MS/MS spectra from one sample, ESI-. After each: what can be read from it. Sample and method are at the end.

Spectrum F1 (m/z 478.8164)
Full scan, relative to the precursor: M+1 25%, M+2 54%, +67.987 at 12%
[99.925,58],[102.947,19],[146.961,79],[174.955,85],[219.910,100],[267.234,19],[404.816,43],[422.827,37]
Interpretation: Likely inorganic or metal-containing ion. RT 67 s. Collision energy 40.

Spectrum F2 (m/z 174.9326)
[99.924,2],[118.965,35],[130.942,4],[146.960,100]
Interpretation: Likely inorganic or metal-containing ion. This scan alone may not settle the call. The spectrum may be mixed. RT 66 s. Collision energy 40.

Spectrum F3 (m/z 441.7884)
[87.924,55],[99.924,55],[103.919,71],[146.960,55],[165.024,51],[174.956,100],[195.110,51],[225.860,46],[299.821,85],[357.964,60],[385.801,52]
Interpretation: Likely inorganic or metal-containing ion. The spectrum may be mixed. RT 67 s. Collision energy 40.

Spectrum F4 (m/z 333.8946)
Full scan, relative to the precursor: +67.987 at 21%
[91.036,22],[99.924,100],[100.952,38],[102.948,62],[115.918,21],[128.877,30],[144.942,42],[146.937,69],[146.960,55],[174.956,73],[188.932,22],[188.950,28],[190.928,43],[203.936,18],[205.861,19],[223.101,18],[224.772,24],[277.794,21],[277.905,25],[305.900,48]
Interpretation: Likely inorganic or metal-containing ion. RT 66 s. Collision energy 40.

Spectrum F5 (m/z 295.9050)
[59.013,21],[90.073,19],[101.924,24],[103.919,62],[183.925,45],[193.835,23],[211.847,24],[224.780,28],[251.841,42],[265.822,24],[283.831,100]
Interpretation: Likely inorganic or metal-containing ion. The spectrum may be mixed. RT 65 s. Collision energy 40.

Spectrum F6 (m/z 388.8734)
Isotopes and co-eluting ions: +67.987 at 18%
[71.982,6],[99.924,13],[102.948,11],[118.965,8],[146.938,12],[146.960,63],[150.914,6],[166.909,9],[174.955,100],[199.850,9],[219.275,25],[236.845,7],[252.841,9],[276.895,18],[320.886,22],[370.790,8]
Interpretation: Likely inorganic or metal-containing ion. RT 67 s. Collision energy 40.

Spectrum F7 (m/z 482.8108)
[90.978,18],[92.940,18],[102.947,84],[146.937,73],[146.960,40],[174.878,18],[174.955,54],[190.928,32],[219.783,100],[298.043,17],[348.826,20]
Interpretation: Likely inorganic or metal-containing ion. The spectrum may be mixed. RT 65 s. Collision energy 40.

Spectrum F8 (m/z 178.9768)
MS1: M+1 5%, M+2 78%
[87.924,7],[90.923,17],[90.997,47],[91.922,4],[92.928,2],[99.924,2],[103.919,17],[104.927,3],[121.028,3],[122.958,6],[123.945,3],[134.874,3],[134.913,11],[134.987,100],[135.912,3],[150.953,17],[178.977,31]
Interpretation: Likely inorganic or metal-containing ion. RT 66 s. Collision energy 40.

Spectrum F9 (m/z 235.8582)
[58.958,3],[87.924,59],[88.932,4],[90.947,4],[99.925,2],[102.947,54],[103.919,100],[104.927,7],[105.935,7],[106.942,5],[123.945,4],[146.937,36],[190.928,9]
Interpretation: Likely inorganic or metal-containing ion. The spectrum may be mixed. RT 67 s. Collision energy 40.

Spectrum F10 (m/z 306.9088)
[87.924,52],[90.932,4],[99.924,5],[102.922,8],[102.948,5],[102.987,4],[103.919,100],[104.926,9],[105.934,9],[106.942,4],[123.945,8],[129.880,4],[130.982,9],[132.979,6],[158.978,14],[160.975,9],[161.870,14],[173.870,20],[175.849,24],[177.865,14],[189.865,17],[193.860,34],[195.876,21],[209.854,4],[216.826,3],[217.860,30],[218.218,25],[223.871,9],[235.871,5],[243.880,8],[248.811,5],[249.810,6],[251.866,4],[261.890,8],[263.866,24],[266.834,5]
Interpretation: Likely inorganic or metal-containing ion. The spectrum may be mixed. RT 66 s. Collision energy 40.

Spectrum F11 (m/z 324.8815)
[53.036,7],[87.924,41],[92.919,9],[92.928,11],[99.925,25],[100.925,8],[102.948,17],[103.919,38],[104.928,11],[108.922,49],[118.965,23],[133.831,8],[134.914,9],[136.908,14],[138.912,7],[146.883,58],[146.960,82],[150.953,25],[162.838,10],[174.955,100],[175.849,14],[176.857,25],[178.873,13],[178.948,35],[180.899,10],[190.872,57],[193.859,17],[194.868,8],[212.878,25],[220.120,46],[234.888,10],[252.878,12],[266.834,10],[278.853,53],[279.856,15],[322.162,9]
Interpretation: Likely inorganic or metal-containing ion. The spectrum may be mixed. RT 67 s. Collision energy 40.

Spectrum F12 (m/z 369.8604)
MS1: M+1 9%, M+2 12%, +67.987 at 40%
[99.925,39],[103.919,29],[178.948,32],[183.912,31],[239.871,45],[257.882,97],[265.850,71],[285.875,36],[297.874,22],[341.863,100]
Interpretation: Likely inorganic or metal-containing ion. RT 67 s. Collision energy 40.

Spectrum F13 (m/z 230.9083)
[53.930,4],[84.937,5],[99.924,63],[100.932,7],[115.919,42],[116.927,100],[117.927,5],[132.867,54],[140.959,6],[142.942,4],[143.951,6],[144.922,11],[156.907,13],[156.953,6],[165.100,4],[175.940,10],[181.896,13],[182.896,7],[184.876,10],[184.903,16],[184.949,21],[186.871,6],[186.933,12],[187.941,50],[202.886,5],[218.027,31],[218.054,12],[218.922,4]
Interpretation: Likely inorganic or metal-containing ion. The spectrum may be mixed. RT 67 s. Collision energy 40.

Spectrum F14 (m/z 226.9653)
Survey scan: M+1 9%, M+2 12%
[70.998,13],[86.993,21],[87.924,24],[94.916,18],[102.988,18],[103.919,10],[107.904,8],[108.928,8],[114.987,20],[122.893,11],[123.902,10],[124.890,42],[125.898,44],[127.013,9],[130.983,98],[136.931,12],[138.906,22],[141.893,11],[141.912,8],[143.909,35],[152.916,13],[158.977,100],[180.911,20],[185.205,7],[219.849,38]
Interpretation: Likely inorganic or metal-containing ion. RT 66 s. Collision energy 40.

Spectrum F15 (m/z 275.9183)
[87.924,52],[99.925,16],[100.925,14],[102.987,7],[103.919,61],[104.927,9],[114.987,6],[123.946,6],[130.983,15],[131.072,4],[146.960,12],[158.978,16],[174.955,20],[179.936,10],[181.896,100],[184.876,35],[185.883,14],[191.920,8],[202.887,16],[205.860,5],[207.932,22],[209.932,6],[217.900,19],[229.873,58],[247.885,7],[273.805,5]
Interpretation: Likely inorganic or metal-containing ion. The spectrum may be mixed. RT 66 s. Collision energy 40.

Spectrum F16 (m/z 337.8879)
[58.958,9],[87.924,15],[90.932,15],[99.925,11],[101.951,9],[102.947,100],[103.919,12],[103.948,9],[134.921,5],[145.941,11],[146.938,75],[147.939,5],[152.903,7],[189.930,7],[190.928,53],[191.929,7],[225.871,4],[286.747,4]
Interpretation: Likely inorganic or metal-containing ion. The spectrum may be mixed. RT 66 s. Collision energy 40.

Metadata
Source: Edwardsiella tarda
Instrument: Agilent 6470A
Strain: ATCC 15947
Material: Bacterial cells
Medium: M9 minimal medium
Time: 5 h
Treatment: control (no arginine)
This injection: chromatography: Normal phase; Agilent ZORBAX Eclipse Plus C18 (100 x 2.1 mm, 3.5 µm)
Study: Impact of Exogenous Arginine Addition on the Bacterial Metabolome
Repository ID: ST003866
